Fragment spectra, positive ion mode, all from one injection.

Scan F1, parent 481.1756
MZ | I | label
141.070 | 28 | 
155.085 | 82 | C12H11+
167.085 | 80 | C13H11+
169.101 | 31 | 
181.101 | 25 | 
183.080 | 27 | 
193.076 | 55 | C13H9N2+
195.080 | 34 | 
209.096 | 30 | 
218.937 | 40 | 
221.070 | 34 | 
225.065 | 25 | 
235.050 | 26 | 
249.065 | 999 | C15H9N2O2+
251.081 | 108 | C15H11N2O2+
263.081 | 47 | C16H11N2O2+
267.076 | 587 | C15H11N2O3+
268.082 | 34 | 
269.091 | 26 | 
275.081 | 88 | C17H11N2O2+
281.092 | 30 | 
363.111 | 35 | 
399.149 | 31 | 
417.159 | 218 | C25H23NO5+•
427.146 | 46 | 
435.168 | 80 | 
445.153 | 114 | 
463.162 | 46 | 
What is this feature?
Likely formula C29H24N2O5 ([M+H]+, ion C29H25N2O5+). Class: Diazanaphthalenes. Observed at 330 s.

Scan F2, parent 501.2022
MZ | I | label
105.070 | 52 | C8H9+
117.070 | 66 | C9H9+
129.070 | 41 | C10H9+
143.085 | 71 | C11H11+
181.100 | 38 | 
218.806 | 57 | 
218.834 | 45 | 
235.049 | 44 | 
241.060 | 63 | 
248.057 | 36 | 
249.065 | 56 | C15H9N2O2+
251.045 | 50 | 
263.044 | 60 | 
263.079 | 36 | 
265.060 | 156 | C15H9N2O3+
267.076 | 35 | 
269.055 | 195 | C14H9N2O4+
276.053 | 72 | 
279.076 | 70 | 
291.076 | 279 | C17H11N2O3+
309.087 | 39 | 
409.193 | 35 | 
419.172 | 52 | 
437.184 | 82 | 
439.202 | 34 | 
447.170 | 192 | C29H23N2O3+
465.180 | 999 | C29H25N2O4+
483.190 | 145 | 
What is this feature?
Tentative composition C29H29N2O6+. This scan alone may not settle the call. Observed at 330 s.

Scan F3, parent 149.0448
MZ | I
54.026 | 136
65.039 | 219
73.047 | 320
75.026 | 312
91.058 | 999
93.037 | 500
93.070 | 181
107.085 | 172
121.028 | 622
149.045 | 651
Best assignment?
No annotation. Observed at 330 s.

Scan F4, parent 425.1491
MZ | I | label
193.075 | 66 | 
207.093 | 42 | C14H11N2+
223.086 | 114 | C14H11N2O+
235.087 | 151 | C15H11N2O+
249.066 | 999 | C15H9N2O2+
263.081 | 80 | C16H11N2O2+
267.076 | 466 | C15H11N2O3+
279.076 | 45 | C16H11N2O3+
281.091 | 79 | 
319.122 | 37 | 
356.779 | 29 | 
360.085 | 41 | 
361.133 | 81 | 
363.113 | 208 | C24H15N2O2+
381.161 | 43 | C25H21N2O2+
389.127 | 222 | 
407.139 | 115 | C26H19N2O3+
What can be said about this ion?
Likely formula C26H20N2O4 ([M+H]+, ion C26H21N2O4+). Observed at 330 s.

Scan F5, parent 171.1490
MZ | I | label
55.055 | 105 | C4H7+
72.045 | 939 | C3H6NO+
83.086 | 239 | C6H11+
89.071 | 999 | C3H9N2O+
100.112 | 41 | C6H14N+
143.085 | 29 | 
153.070 | 35 | 
171.149 | 938 | C9H19N2O+ (precursor)
Best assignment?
Likely formula C9H18N2O ([M+H]+, ion C9H19N2O+). Observed at 331 s.
Candidates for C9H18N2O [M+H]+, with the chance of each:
- 3-Cyclohexyl-1,1-dimethylurea, CN(C)C(=O)NC1CCCCC1 (28%)
- something else (72%)

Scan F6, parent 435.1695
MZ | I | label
141.070 | 22 | 
155.086 | 37 | 
167.085 | 98 | C13H11+
169.101 | 41 | C13H13+
181.101 | 157 | C14H13+
182.109 | 35 | 
193.076 | 61 | C13H9N2+
219.149 | 61 | 
221.072 | 29 | 
235.050 | 32 | 
237.066 | 40 | 
249.066 | 999 | C15H9N2O2+
251.081 | 29 | 
261.066 | 27 | 
267.076 | 545 | C15H11N2O3+
275.082 | 23 | 
399.150 | 37 | 
417.160 | 170 | C28H21N2O2+
435.173 | 78 | C28H23N2O3+ (precursor)
What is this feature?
Tentative composition C28H23N2O3+. Observed at 332 s.

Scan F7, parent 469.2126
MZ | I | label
205.076 | 64 | C14H9N2+
207.091 | 52 | 
208.094 | 79 | 
222.078 | 61 | 
223.084 | 110 | C11H13NO4+•
225.066 | 81 | C13H9N2O2+
233.071 | 264 | C15H9N2O+
235.087 | 168 | C15H11N2O+
237.066 | 63 | C14H9N2O2+
238.070 | 66 | 
239.080 | 51 | 
249.066 | 270 | C15H9N2O2+
250.069 | 65 | 
251.081 | 999 | C15H11N2O2+
252.086 | 209 | 
253.088 | 183 | 
255.076 | 144 | C14H11N2O3+
259.085 | 97 | 
261.102 | 81 | 
264.089 | 59 | 
267.075 | 177 | 
274.108 | 51 | C15H16NO4+
277.097 | 55 | C17H13N2O2+
405.196 | 451 | C28H25N2O+
423.204 | 91 | 
433.192 | 430 | C29H25N2O2+
451.201 | 713 | C29H27N2O3+
469.208 | 200 | C29H29N2O4+ (precursor)
Identity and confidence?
Composition C29H29N2O4+; not identified further. This scan alone may not settle the call. Observed at 332 s.

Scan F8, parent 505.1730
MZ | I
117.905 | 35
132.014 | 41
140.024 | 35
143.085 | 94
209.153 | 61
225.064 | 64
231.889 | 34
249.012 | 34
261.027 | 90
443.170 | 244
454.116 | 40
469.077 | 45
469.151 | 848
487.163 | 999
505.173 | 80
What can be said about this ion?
Precursor loses H2O to 487.163. By mass alone: 143.085 C11H11+. Observed at 333 s.

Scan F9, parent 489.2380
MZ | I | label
69.071 | 75 | C5H9+
131.086 | 59 | C10H11+
143.086 | 291 | C11H11+
155.061 | 83 | C10H7N2+
159.080 | 38 | 
171.080 | 289 | C12H11O+
183.055 | 65 | C11H7N2O+
183.092 | 41 | C12H11N2+
185.071 | 540 | C11H9N2O+
201.066 | 40 | 
209.132 | 60 | C16H17+
211.087 | 50 | C13H11N2O+
217.097 | 39 | 
218.791 | 95 | 
227.142 | 44 | 
229.060 | 95 | C12H9N2O3+
237.102 | 42 | C15H13N2O+
243.077 | 68 | C13H11N2O3+
243.112 | 50 | C14H15N2O2+
247.047 | 60 | 
265.097 | 38 | 
395.211 | 63 | 
411.206 | 108 | C27H27N2O2+
413.222 | 113 | C27H29N2O2+
421.190 | 45 | 
439.200 | 94 | 
457.210 | 165 | 
471.131 | 999 | 
Which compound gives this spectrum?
Tentative composition C29H33N2O5+. Observed at 334 s.

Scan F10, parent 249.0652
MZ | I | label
166.065 | 57 | C12H8N+
181.076 | 17 | 
192.068 | 80 | C13H8N2+•
193.076 | 701 | C13H9N2+
205.076 | 66 | C14H9N2+
221.071 | 282 | C14H9N2O+
249.065 | 999 | C15H9N2O2+ (precursor)
Best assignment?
Tentative composition C15H9N2O2+. Possibly formed in the source. Observed at 334 s.

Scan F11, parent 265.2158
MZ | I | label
53.003 | 54 | C3HO+
57.070 | 354 | C4H9+
71.086 | 256 | C5H11+
85.102 | 281 | C6H13+
107.049 | 61 | C7H7O+
111.044 | 517 | C6H7O2+
123.044 | 80 | C7H7O2+
137.060 | 26 | 
181.122 | 999 | C11H17O2+
191.118 | 22 | 
195.138 | 304 | C12H19O2+
265.216 | 714 | C17H29O2+ (precursor)
Annotation?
[M+H]+ of C17H28O2; best candidate, uncertain: Resorstatin, CCCCCCc1c(O)cc(CCCCC)cc1O. Class: Phenols. Observed at 335 s.
Candidates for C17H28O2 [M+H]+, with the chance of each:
- Resorstatin, CCCCCCc1c(O)cc(CCCCC)cc1O (57%)
- 4-hexyl-5-pentylbenzene-1,2-diol, CCCCCCc1cc(O)c(O)cc1CCCCC (3%)
- something else (40%)

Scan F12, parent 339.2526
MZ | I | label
55.018 | 51 | C3H3O+
55.055 | 46 | C4H7+
57.070 | 183 | C4H9+
67.055 | 51 | C5H7+
69.070 | 184 | C5H9+
79.055 | 45 | C6H7+
81.070 | 46 | C6H9+
83.086 | 70 | C6H11+
85.102 | 113 | C6H13+
93.070 | 34 | 
95.086 | 31 | 
97.065 | 34 | 
97.101 | 31 | 
107.086 | 60 | C8H11+
109.101 | 24 | 
111.044 | 54 | C6H7O2+
135.117 | 23 | 
153.091 | 225 | C9H13O2+
153.127 | 163 | C10H17O+
155.106 | 74 | C9H15O2+
167.143 | 45 | C11H19O+
195.138 | 124 | C12H19O2+
209.153 | 162 | C13H21O2+
223.169 | 38 | 
237.184 | 29 | 
265.252 | 88 | C18H33O+
293.247 | 895 | C19H33O2+
321.242 | 999 | 
Which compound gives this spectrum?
Likely formula C20H34O4 ([M+H]+, ion C20H35O4+). Observed at 339 s.

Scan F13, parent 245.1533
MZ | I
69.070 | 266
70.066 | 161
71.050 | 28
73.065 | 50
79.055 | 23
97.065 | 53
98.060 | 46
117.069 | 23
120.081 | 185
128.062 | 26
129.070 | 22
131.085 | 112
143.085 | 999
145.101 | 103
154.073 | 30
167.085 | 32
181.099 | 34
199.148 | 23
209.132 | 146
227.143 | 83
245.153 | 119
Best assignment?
Precursor loses 2 H2O to 209.132. By mass alone: 145.101 C11H13+, 143.085 C11H11+, 131.085 C10H11+, 97.065 C6H9O+, 70.066 C4H8N+. Observed at 341 s.

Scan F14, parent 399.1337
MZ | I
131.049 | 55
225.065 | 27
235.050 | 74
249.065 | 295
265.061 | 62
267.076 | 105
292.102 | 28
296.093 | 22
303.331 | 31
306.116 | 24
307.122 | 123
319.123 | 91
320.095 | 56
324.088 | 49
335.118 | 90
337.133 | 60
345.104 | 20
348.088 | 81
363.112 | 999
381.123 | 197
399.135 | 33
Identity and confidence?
Likely formula C24H18N2O4 ([M+H]+, ion C24H19N2O4+). Observed at 341 s.

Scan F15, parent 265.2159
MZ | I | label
53.003 | 67 | C3HO+
55.055 | 50 | C4H7+
57.071 | 475 | C4H9+
67.055 | 35 | 
69.070 | 69 | C5H9+
71.086 | 286 | C5H11+
81.070 | 70 | C6H9+
83.086 | 65 | C6H11+
85.102 | 303 | C6H13+
93.070 | 26 | 
95.086 | 62 | C7H11+
97.040 | 35 | 
97.101 | 36 | 
107.049 | 73 | C7H7O+
107.086 | 37 | 
111.044 | 516 | C6H7O2+
111.117 | 24 | 
121.101 | 28 | 
123.044 | 78 | C7H7O2+
135.117 | 26 | 
149.131 | 22 | 
167.107 | 25 | 
181.122 | 999 | C11H17O2+
191.117 | 22 | 
195.138 | 310 | C12H19O2+
209.153 | 43 | C13H21O2+
247.242 | 24 | 
265.216 | 823 | C17H29O2+ (precursor)
What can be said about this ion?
[M+H]+ of C17H28O2; best candidate, uncertain: Resorstatin, CCCCCCc1c(O)cc(CCCCC)cc1O. Observed at 341 s.
Candidates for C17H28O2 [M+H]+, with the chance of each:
- Resorstatin, CCCCCCc1c(O)cc(CCCCC)cc1O (55%)
- 4-hexyl-5-pentylbenzene-1,2-diol, CCCCCCc1cc(O)c(O)cc1CCCCC (3%)
- something else (42%)

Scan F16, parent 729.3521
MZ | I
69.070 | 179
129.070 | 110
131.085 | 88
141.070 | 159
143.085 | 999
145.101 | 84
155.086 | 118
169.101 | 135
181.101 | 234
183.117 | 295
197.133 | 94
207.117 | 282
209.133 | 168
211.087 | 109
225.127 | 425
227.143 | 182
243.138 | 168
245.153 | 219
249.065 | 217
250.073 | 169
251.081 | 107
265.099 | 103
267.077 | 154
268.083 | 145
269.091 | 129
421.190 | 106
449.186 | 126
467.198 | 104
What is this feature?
By mass alone: 169.101 C13H13+, 155.086 C12H11+, 145.101 C11H13+, 143.085 C11H11+, 141.070 C11H9+, 131.085 C10H11+, 129.070 C10H9+. Observed at 345 s.

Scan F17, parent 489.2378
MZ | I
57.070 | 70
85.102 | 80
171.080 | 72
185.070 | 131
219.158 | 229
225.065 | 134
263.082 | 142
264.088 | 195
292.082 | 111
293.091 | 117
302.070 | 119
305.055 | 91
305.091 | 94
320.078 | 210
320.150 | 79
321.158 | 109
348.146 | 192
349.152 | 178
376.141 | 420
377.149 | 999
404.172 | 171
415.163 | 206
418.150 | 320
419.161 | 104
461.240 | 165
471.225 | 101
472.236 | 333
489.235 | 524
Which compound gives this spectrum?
By mass alone: 171.080 C12H11O+, 85.102 C6H13+, 57.070 C4H9+. Observed at 345 s.

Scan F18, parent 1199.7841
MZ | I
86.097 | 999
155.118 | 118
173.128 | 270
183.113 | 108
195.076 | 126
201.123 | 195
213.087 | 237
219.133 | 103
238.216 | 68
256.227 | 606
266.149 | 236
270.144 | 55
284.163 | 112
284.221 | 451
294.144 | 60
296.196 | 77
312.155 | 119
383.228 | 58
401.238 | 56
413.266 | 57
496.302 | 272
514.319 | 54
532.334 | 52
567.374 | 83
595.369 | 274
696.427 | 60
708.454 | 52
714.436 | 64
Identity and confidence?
By mass alone: 173.128 C8H17N2O2+, 155.118 C8H15N2O+, 86.097 C5H12N+. Observed at 346 s.

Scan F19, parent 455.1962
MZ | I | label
105.070 | 232 | C8H9+
119.085 | 42 | C9H11+
129.020 | 34 | 
129.070 | 31 | 
131.085 | 243 | C10H11+
139.120 | 36 | 
141.070 | 45 | C11H9+
143.087 | 44 | C11H11+
145.100 | 52 | C11H13+
157.100 | 37 | 
185.070 | 90 | 
193.076 | 59 | C13H9N2+
221.070 | 43 | C14H9N2O+
238.073 | 41 | 
239.081 | 158 | C14H11N2O2+
249.065 | 999 | C15H9N2O2+
251.080 | 229 | 
265.097 | 60 | C16H13N2O2+
267.076 | 440 | 
303.323 | 219 | 
387.062 | 38 | 
393.195 | 42 | 
409.188 | 118 | 
419.171 | 93 | 
437.184 | 600 | 
455.194 | 47 | C28H27N2O4+ (precursor)
What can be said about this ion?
Tentative composition C28H27N2O4+. Observed at 346 s.

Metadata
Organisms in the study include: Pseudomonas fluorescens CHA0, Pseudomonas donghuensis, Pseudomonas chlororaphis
Instrument: Q Exactive HF
Preparation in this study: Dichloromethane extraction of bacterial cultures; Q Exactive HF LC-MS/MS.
Extract: dichloromethane
Data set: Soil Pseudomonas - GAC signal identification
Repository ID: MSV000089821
